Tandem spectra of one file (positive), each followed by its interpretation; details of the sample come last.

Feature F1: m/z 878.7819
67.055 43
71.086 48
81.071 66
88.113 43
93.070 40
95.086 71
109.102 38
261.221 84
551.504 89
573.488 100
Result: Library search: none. Formula: undetermined. Low-mass fragments fit 109.102 C8H13+, 95.086 C7H11+, 93.070 C7H9+, 88.113 C5H14N+, 81.071 C6H9+, 71.086 C5H11+, 67.055 C5H7+. Elutes at 750 s.

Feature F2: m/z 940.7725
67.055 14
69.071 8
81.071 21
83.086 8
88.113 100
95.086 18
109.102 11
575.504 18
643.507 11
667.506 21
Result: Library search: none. Formula: undetermined. Low-mass fragments fit 109.102 C8H13+, 95.086 C7H11+, 88.113 C5H14N+, 83.086 C6H11+, 81.071 C6H9+, 69.071 C5H9+, 67.055 C5H7+. Elutes at 750 s.

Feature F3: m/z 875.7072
67.055 13 C5H7+
69.071 12 C5H9+
81.071 20 C6H9+
83.086 9 C6H11+
93.071 9 C7H9+
95.086 19 C7H11+
109.102 10 C8H13+
367.336 13
403.313 10
875.710 100 C55H96NaO6+ (precursor)
Result: Tentative composition C55H96NaO6+. Elutes at 751 s.

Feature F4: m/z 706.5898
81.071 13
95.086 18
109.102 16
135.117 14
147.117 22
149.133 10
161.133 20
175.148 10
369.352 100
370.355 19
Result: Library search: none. Candidate ion formulas, none certain: C50H76NO+ (94% of fragment height). Low-mass fragments fit 161.133 C12H17+, 149.133 C11H17+, 147.117 C11H15+, 135.117 C10H15+, 109.102 C8H13+, 95.086 C7H11+, 81.071 C6H9+. Elutes at 751 s.

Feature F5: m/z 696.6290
81.071 12 C6H9+
95.086 15 C7H11+
109.102 14 C8H13+
135.117 14 C10H15+
147.117 22 C11H15+
161.133 18 C12H17+
175.148 8 C13H19+
367.336 12 C27H43+
369.352 100 C27H45+
370.355 17
Result: C46H82NO3+; most likely C46H78O3 as [M+NH4]+. No structure assigned. Confidence 0.73. Elutes at 750 s.

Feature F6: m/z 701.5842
81.071 2 C6H9+
95.086 3 C7H11+
109.102 2 C8H13+
147.117 2 C11H15+
161.133 2 C12H17+
301.214 18 C18H30NaO2+
302.218 2
333.240 23 C19H34NaO3+
334.244 3
701.585 100 C46H78NaO3+ (precursor)
Result: Tentative composition C46H78NaO3+. Confidence 0.66. Elutes at 750 s.
Candidates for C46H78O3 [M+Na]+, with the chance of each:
  CCCCCC=CCC=CCCCCCCCCOC(=O)OC1CCC2(C)C(=CCC3C2CCC2(C)C(C(C)CCCC(C)C)CCC32)C1 (in silico) 9%
  CCCCCC=CC=CC(CCCCCCCC(=O)OC)OC1CCC2(C)C(=CCC3C2CCC2(C)C(C(C)CCCC(C)C)CCC32)C1 (in silico) 3%
  none of these 88%

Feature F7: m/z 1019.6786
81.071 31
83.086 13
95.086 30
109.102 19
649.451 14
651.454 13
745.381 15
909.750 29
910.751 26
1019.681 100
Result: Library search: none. Formula: undetermined. Low-mass fragments fit 109.102 C8H13+, 95.086 C7H11+, 83.086 C6H11+, 81.071 C6H9+. Elutes at 752 s.

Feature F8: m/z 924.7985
67.055 57 C5H7+
71.061 100
79.055 41 C6H7+
81.071 63 C6H9+
83.086 19 C6H11+
91.055 17 C7H7+
95.086 63 C7H11+
109.102 20 C8H13+
851.704 71
852.709 22
Result: Tentative composition C59H106NO6+. Confidence 0.86. Elutes at 752 s.

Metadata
Organism: Homo sapiens
Material: plasma
Extract: chloroform/methanol (2:1)
Title: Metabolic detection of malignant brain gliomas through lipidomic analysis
